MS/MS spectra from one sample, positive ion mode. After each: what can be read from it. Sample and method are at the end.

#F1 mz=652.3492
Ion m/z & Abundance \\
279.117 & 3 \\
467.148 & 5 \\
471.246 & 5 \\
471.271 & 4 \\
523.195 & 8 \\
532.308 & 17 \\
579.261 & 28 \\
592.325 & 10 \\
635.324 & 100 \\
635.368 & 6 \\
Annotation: Best ion formula, uncertain: C34H56NO7P2+. RT 230 s.

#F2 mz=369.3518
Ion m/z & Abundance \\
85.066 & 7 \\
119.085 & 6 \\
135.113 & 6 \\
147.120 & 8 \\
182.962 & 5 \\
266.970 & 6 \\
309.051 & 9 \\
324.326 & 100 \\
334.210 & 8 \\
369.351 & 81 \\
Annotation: Composition C27H45+; not identified further. This scan alone may not settle the call. RT 244 s.

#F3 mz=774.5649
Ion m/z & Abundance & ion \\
184.073 & 23 & C5H15NO4P+ \\
756.552 & 100 & C42H79NO8P+ loss of H2O \\
774.561 & 52 & precursor \\
Annotation: Probably PC 34:2;O, C42H80NO9P, as [M+H]+. RT 266 s.

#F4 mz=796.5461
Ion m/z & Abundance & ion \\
184.073 & 6 &  \\
613.478 & 10 &  \\
737.468 & 14 &  \\
778.536 & 23 & C42H78NNaO8P+ loss of H2O \\
796.544 & 100 & precursor \\
Annotation: A weak lead: PC 34:2;O, C42H80NO9P, [M+Na]+. This ion alone may not settle the call. RT 267 s.

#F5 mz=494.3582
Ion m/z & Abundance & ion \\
155.009 & 1 &  \\
322.347 & 27 & C22H44N+ \\
340.358 & 13 & C22H46NO+ \\
374.274 & 3 &  \\
392.284 & 1 &  \\
420.325 & 4 & C22H47NO4P+ loss of C3H6O2 \\
434.296 & 5 &  \\
451.314 & 1 &  \\
476.349 & 11 & C25H51NO5P+ loss of H2O \\
494.360 & 100 & precursor \\
Annotation: Probably LPE O-20:1, C25H52NO6P, as [M+H]+. RT 232 s.

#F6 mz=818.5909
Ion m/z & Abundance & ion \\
184.073 & 14 & C5H15NO4P+ \\
718.497 & 1 &  \\
759.460 & 1 &  \\
800.578 & 17 & C44H83NO9P+ loss of H2O \\
815.946 & 1 &  \\
818.590 & 100 & precursor \\
Annotation: C44H85NO10P+; most likely C44H84NO10P as [M+H]+. No structure assigned. Likely class: Glycerophospholipids. RT 261 s.

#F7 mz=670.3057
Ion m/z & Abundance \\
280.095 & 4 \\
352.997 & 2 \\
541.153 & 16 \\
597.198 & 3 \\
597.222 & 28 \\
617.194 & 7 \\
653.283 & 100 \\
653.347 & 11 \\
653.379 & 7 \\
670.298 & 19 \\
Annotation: Neutral losses: NH3 to 653.283. RT 227 s.

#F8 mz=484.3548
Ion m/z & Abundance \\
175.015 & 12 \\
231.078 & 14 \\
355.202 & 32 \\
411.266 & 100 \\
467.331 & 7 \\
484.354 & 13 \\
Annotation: Tentative formulas, best first: C29H46N3O3+ 0.33. RT 247 s.

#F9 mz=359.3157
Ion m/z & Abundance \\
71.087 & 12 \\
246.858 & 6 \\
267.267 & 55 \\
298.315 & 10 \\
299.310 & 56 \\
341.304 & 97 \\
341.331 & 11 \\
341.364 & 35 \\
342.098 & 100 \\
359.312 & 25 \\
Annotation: Composition C21H43O4+; not identified further. This scan alone may not settle the call. RT 223 s.

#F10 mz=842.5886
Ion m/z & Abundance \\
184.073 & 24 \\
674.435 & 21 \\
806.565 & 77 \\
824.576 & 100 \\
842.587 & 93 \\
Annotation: Best ion formula, uncertain: C46H85NO10P+. This ion alone may not settle the call. RT 251 s.

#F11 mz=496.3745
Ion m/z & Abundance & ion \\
62.062 & 2 &  \\
184.074 & 3 & C5H15NO4P+ \\
283.174 & 3 &  \\
355.354 & 3 &  \\
419.349 & 3 &  \\
453.333 & 12 & C23H50O6P+ loss of C2H5N \\
461.366 & 3 &  \\
478.369 & 15 & C25H53NO5P+ loss of H2O \\
479.384 & 3 &  \\
496.375 & 100 & precursor \\
Annotation: Best ion formula, uncertain: C25H55NO6P+. This scan alone may not settle the call. RT 234 s.

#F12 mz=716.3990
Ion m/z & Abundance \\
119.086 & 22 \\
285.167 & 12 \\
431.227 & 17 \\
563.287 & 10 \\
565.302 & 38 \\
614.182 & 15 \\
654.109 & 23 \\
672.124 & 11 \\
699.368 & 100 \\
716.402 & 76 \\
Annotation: Fragments with one fitting formula: 119.086 C9H11+. Tentative formulas, best first: C39H58NO11+ 0.11. RT 256 s.

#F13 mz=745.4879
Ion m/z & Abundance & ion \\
163.112 & 4 & C11H15O+ \\
219.174 & 100 & C15H23O+ \\
672.401 & 3 &  \\
728.458 & 17 &  \\
745.488 & 87 & precursor \\
Annotation: Tentatively CC(C)(C)c1cc(Cn2c(=O)n(Cc3cc(C(C)(C)C)c(O)c(C(C)(C)C)c3)c(=O)n(Cc3cc(C(C)(C)C)c(O)c(C(C)(C)C)c3)c2=O)ccc1O (C44H61N3O6, [M+NH4]+). Likely class: Benzene and substituted derivatives. RT 256 s.
Ranked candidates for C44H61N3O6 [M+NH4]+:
CC(C)(C)c1cc(Cn2c(=O)n(Cc3cc(C(C)(C)C)c(O)c(C(C)(C)C)c3)c(=O)n(Cc3cc(C(C)(C)C)c(O)c(C(C)(C)C)c3)c2=O)ccc1O 67%
something else 33%

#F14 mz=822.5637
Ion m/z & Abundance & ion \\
184.074 & 23 & C5H15NO4P+ \\
804.552 & 100 & C46H79NO8P+ loss of H2O \\
822.562 & 83 & precursor \\
Annotation: Probably PC 38:6;O, C46H80NO9P, as [M+H]+. RT 264 s.

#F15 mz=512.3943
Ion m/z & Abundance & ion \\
177.091 & 44 & C11H13O2+ \\
327.191 & 25 &  \\
379.353 & 16 &  \\
421.370 & 33 & C27H49O3+ loss of C2H5NO3 \\
449.364 & 21 & C28H49O4+ loss of CH5NO2 \\
467.374 & 18 & C28H51O5+ loss of CH3NO \\
477.354 & 14 &  \\
477.411 & 9 &  \\
495.370 & 45 & C29H51O6+ loss of NH3 \\
512.398 & 100 & precursor \\
Annotation: Best ion formula, uncertain: C29H54NO6+. RT 232 s.

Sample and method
Sample origin: Rattus norvegicus
Genotype: low capacity runner
Feeding state: Fed
Time: 52 weeks of diet
Method: reversed phase LC-QTOF
Material: plasma
Treatment: caloric restriction 40%
Study: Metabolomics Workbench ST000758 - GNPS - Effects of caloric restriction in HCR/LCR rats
